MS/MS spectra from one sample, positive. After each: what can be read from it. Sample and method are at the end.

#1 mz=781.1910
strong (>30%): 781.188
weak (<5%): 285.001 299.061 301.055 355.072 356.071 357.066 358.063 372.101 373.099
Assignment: Likely siloxane background ion. Estimated probability 0.95. Eluted at 10.0 min.

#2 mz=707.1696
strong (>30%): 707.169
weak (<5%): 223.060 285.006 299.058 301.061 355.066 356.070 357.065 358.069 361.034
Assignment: Likely siloxane background ion. This scan alone may not settle the call. Estimated probability 0.93. Eluted at 9.5 min.

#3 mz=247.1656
strong (>30%): 124.086 [C6H10N3+]
medium (5-30%): 107.059 [C6H7N2+] 125.089 148.085 [C8H10N3+ (C4H9N3 lost)] 165.112 [C8H13N4+ (C4H6N2 lost)]
Assignment: Ion formula probably C12H19N6+. Estimated probability 0.74. Eluted at 11.4 min.

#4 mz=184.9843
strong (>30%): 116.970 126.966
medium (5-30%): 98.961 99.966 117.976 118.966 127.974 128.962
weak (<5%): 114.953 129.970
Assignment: Likely inorganic or metal-containing ion. Estimated probability 0.80. Eluted at 10.6 min.

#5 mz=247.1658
strong (>30%): 124.085 [C6H10N3+]
medium (5-30%): 107.059 [C6H7N2+] 125.090 148.085 [C8H10N3+ (C4H9N3 lost)] 165.110
Assignment: Ion formula probably C12H19N6+. Estimated probability 0.74. Eluted at 8.8 min.

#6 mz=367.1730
strong (>30%): 93.069 [C7H9+] 102.092 123.040 [C5H8NaO2+] 195.102 235.092 [C11H16NaO4+] 237.109 277.178 284.295 365.194 367.177
Assignment: Ion formula probably C17H28NaO7+. The call may need more than this one scan. Estimated probability 0.69. Eluted at 10.4 min.

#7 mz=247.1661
strong (>30%): 124.086 [C6H10N3+]
medium (5-30%): 107.058 [C6H7N2+] 148.086 [C8H10N3+ (C4H9N3 lost)] 165.112 [C8H13N4+ (C4H6N2 lost)]
weak (<5%): 125.090 189.113
Assignment: Ion formula probably C12H19N6+. Estimated probability 0.74. Eluted at 9.3 min.

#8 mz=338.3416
strong (>30%): 83.084 [C6H11+] 95.085 [C7H11+] 97.100 [C7H13+] 100.075 [C5H10NO+] 107.084 [C8H11+] 109.100 [C8H13+] 121.100 [C9H13+] 135.116 [C10H15+] 149.132 [C11H17+] 338.341 [C22H44NO+ (precursor)]
Assignment: Ion C22H44NO+, likely [M+H]+ of C22H43NO; structure open. Estimated probability 0.96. Eluted at 9.7 min.

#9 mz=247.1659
strong (>30%): 124.085 [C6H10N3+]
medium (5-30%): 76.931 107.059 [C6H7N2+] 125.087 148.085 [C8H10N3+ (C4H9N3 lost)] 165.111 [C8H13N4+ (C4H6N2 lost)] 189.112 [C10H13N4+ (C2H6N2 lost)]
weak (<5%): 83.060 [C4H7N2+] 118.967 204.862
Assignment: Ion formula probably C12H19N6+. Estimated probability 0.74. Eluted at 10.3 min.

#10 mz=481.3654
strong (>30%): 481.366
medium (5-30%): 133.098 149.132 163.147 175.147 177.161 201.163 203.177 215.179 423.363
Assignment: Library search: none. Formula: undetermined. Fragments with one fitting formula: 163.147 C12H19+, 149.132 C11H17+. Eluted at 7.3 min.

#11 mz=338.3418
strong (>30%): 83.085 [C6H11+] 95.084 [C7H11+] 97.064 [C6H9O+] 97.100 [C7H13+] 107.084 [C8H11+] 109.100 [C8H13+] 111.078 [C7H11O+] 114.090 [C6H12NO+] 135.116 [C10H15+] 338.342 [C22H44NO+ (precursor)]
Assignment: Ion C22H44NO+, likely [M+H]+ of C22H43NO; structure open. Class: Fatty Acyls. Estimated probability 0.96. Eluted at 10.2 min.

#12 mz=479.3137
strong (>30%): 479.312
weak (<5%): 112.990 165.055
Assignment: Composition C29H44NaO4+; not identified further. This ion alone may not settle the call. Eluted at 6.3 min.

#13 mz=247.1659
strong (>30%): 124.086 [C6H10N3+]
medium (5-30%): 125.088 148.085 [C8H10N3+ (C4H9N3 lost)] 165.111 [C8H13N4+ (C4H6N2 lost)]
weak (<5%): 83.060 107.060 [C6H7N2+] 185.126 221.146
Assignment: Ion formula probably C12H19N6+. Estimated probability 0.74. Eluted at 8.3 min.

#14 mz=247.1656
strong (>30%): 124.085 [C6H10N3+] 148.086 [C8H10N3+ (C4H9N3 lost)]
medium (5-30%): 100.971 107.060 [C6H7N2+] 125.090 165.115 221.150 [C10H17N6+ (C2H2 lost)]
weak (<5%): 185.127 189.119
Assignment: Ion formula probably C12H19N6+. Estimated probability 0.74. Eluted at 7.7 min.

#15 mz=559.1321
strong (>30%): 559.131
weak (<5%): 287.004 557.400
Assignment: Likely siloxane background ion. This scan alone may not settle the call. Estimated probability 0.93. Eluted at 8.4 min.

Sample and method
Source: Mus musculus
Instrument: maXis
Genotype: TH-Cre
Time: before C21
Material: feces
Treatment: control virus (no DREADD) with C21
